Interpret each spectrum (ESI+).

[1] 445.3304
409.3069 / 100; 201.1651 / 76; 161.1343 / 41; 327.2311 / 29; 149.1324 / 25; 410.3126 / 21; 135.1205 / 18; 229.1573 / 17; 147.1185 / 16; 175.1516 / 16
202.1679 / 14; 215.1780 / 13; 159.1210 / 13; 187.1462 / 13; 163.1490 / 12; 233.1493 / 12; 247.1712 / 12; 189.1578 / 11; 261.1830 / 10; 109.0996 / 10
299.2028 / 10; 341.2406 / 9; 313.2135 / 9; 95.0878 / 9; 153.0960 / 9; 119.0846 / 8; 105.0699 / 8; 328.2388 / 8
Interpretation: Ion formula probably C28H45O4+. Likely class: Steroids and steroid derivatives. (p = 0.88). Eluted at 381 s.
Fragment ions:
- 105.0699 C8H9+
- 109.0996 C8H13+
- 119.0846 C9H11+
- 149.1324 C11H17+
- 163.1490 C12H19+
- 187.1462 C14H19+
- 201.1651 C15H21+
- 215.1780 C16H23+
- 229.1573 C16H21O+
- 247.1712 C16H23O2+
- 261.1830 C17H25O2+
- 299.2028 C20H27O2+
- 313.2135 C21H29O2+
- 327.2311 C22H31O2+
- 409.3069 C28H41O2+

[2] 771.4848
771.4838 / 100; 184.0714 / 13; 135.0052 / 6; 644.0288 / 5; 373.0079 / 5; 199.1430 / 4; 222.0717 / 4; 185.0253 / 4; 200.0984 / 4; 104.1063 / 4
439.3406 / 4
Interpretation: Likely the lipid PS 34:5 (C40H68NO10P, [M+NH4]+). A better scan would help confirm this. (p = 0.77). Eluted at 386 s.
Fragment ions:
- 104.1063 C5H14NO+
- 184.0714 C5H15NO4P+
- 199.1430 C10H19N2O2+
- 771.4838 C40H72N2O10P+ (precursor)

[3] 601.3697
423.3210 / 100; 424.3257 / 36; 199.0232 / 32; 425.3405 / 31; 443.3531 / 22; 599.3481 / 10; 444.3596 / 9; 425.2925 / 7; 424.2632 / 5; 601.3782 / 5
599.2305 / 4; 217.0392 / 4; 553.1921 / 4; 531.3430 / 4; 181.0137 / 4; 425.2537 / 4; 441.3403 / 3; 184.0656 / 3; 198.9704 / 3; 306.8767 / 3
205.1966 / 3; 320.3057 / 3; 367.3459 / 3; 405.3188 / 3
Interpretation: Ion formula probably C33H54NaO8+. A better scan would help confirm this. (p = 0.78). Eluted at 397 s.
Fragment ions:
- 199.0232 C8H7O6+
- 425.2925 C24H41O6+

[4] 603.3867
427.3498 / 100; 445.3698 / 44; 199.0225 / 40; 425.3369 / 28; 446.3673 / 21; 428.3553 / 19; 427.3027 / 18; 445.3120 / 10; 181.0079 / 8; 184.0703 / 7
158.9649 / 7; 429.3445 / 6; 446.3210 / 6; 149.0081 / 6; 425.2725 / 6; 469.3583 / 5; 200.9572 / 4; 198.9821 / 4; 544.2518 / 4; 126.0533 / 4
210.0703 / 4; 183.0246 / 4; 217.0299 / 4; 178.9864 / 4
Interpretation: Likely formula C33H56O8 ([M+Na]+, ion C33H56NaO8+). (p = 0.76). Eluted at 425 s.
Fragment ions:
- 149.0081 C4H5O6+
- 427.3498 C27H48NaO2+
- 445.3698 C29H49O3+

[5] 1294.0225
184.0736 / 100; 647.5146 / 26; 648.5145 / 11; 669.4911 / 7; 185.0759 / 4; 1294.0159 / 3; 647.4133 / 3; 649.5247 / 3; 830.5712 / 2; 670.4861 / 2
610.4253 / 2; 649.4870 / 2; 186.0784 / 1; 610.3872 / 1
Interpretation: Likely the lipid SM 30:1;O2 (C35H71N2O6P, [2M+H]+). Another ion of the same compound would help confirm this. (p = 0.79). Eluted at 443 s.
Fragment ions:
- 184.0736 C5H15NO4P+
- 1294.0159 C70H143N4O12P2+ (precursor)

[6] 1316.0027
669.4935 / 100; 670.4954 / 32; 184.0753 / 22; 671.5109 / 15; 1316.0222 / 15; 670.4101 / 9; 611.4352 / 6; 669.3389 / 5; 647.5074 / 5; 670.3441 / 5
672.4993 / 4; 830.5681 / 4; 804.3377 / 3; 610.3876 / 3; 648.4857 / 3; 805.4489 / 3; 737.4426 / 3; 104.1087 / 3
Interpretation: Composition C70H142N4NaO12P2+; not identified further. Another ion of the same compound would help confirm this. Some main peaks are unassigned, so the spectrum may be mixed. Eluted at 444 s.

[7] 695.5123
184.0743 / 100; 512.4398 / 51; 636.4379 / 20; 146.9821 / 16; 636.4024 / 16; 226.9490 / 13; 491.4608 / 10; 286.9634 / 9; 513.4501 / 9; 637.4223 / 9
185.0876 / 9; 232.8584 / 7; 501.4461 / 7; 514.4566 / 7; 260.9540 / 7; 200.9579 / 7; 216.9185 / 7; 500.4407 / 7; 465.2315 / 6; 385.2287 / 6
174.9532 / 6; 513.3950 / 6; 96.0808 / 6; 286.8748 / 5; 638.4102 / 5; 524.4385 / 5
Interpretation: Ion formula probably C39H72N2O6P+. (p = 0.57). Eluted at 463 s.
Fragment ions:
- 96.0808 C6H10N+
- 174.9532 C3N2O5P+
- 524.4385 C28H63NO5P+
- 636.4379 C36H63NO6P+

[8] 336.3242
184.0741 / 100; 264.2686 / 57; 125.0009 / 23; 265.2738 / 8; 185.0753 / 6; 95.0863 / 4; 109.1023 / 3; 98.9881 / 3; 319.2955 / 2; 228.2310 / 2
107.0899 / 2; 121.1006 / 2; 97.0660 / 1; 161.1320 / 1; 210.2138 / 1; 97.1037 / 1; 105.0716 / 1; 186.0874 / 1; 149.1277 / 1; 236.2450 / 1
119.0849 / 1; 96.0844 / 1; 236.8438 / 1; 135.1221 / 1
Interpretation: Formula candidates: C22H42NO+ (score 0.76, explains 61%). If right, neutral C22H41NO, [M+H]+. Eluted at 473 s.

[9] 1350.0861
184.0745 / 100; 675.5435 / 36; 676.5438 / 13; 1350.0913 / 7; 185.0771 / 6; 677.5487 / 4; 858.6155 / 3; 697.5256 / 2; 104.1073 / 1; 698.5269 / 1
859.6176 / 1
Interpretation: Ion formula probably C74H151N4O12P2+. (p = 0.74). Eluted at 476 s.

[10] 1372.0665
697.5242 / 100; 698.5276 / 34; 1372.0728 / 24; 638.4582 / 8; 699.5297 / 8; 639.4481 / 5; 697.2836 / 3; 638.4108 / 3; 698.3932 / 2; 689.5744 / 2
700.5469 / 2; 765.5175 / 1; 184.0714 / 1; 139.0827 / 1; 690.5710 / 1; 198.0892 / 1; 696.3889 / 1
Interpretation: Ion formula probably C74H150N4NaO12P2+. Another ion of the same compound would help confirm this. Some main peaks are unassigned, so the spectrum may be mixed. Eluted at 478 s.

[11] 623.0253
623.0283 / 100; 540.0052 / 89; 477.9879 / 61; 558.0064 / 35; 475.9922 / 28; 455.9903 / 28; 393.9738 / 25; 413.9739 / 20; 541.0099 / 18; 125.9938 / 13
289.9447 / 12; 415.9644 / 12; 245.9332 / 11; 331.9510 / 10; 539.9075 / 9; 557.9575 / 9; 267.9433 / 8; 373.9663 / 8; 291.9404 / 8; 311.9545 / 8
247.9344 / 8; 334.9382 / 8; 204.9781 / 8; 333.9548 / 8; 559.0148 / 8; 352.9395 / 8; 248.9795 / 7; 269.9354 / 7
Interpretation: Reads as inorganic or metal-containing ion. A better scan would help confirm this. (p = 0.78). Eluted at 487 s.

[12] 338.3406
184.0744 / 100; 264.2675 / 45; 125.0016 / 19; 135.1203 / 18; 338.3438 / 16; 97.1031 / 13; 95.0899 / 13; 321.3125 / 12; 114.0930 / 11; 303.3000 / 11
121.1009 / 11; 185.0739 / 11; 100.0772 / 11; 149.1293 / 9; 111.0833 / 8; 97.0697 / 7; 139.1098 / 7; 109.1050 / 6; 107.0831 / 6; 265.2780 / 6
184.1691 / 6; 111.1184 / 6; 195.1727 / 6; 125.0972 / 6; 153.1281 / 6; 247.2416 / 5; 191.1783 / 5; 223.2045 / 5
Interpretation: Precursor loses NH3 to 321.3125. Formula candidates: C22H44NO+ (score 0.59, explains 39%). If right, neutral C22H43NO, [M+H]+. If C22H44NO+: peaks explained: 321.3125 C22H41O+, 264.2675 C18H34N+, 223.2045 C15H27O+, 195.1727 C13H23O+, 184.1691 C11H22NO+, 153.1281 C10H17O+, 125.0972 C8H13O+, 121.1009 C9H13+. Eluted at 494 s.

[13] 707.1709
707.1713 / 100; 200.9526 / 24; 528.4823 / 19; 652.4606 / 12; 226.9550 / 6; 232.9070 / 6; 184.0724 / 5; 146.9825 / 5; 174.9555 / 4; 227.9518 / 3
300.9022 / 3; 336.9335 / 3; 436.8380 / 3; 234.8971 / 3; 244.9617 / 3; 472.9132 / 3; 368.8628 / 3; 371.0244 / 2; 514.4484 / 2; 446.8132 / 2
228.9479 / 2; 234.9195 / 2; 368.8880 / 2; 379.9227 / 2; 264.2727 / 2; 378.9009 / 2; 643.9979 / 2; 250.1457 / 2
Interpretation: Reads as siloxane background ion. A better scan would help confirm this. (p = 0.93). Eluted at 513 s.

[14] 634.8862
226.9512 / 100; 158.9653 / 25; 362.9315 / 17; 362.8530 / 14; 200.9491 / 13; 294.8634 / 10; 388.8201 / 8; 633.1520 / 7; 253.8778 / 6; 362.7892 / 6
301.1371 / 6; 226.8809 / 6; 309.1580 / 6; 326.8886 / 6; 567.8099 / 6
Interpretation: Reads as inorganic or metal-containing ion. (p = 0.80). Eluted at 520 s.

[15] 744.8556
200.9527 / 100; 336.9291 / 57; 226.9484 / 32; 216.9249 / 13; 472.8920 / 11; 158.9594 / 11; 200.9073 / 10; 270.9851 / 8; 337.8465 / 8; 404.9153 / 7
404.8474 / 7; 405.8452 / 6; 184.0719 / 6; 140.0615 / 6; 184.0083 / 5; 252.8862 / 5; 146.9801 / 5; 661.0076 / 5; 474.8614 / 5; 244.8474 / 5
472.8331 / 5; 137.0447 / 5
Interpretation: Reads as salt cluster ion (C8H13O22PNa11+). (p = 0.62). Eluted at 529 s.

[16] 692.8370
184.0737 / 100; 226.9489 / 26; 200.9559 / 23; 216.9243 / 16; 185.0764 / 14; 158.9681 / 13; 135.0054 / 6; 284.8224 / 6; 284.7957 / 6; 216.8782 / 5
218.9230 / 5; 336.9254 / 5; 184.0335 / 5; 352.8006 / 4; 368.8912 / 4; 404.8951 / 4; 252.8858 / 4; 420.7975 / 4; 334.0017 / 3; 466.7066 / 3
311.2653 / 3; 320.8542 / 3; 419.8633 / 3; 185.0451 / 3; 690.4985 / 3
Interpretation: Reads as inorganic or metal-containing ion. (p = 0.80). Eluted at 530 s.

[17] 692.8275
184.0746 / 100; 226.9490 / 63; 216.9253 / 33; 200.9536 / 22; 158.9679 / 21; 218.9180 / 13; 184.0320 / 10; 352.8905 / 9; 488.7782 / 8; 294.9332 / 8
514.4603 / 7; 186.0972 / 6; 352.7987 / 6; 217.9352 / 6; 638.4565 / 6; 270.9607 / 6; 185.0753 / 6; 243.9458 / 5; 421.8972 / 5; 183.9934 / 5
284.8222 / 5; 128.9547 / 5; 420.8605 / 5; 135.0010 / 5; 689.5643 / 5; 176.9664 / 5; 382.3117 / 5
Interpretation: Reads as inorganic or metal-containing ion. A better scan would help confirm this. (p = 0.78). Eluted at 536 s.

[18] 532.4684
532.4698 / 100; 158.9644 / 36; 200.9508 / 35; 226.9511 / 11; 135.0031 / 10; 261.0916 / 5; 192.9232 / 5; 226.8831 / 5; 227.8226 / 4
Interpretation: Composition C32H63NNaO3+; not identified further. Another ion of the same compound would help confirm this. Eluted at 536 s.

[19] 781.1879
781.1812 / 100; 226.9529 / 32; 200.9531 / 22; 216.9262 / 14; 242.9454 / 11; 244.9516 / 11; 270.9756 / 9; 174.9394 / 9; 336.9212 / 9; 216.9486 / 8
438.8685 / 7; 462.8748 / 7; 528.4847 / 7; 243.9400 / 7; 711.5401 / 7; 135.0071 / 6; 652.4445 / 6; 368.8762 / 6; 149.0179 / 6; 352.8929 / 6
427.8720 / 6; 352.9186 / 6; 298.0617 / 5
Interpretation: Reads as siloxane background ion. A better scan would help confirm this. (p = 0.93). Eluted at 537 s.

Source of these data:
Source given for the study: animalia
Acquired on: maXis
Preparation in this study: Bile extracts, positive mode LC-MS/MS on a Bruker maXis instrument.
Material: bile
Method: positive mode LC-MS/MS, maXis
Dataset: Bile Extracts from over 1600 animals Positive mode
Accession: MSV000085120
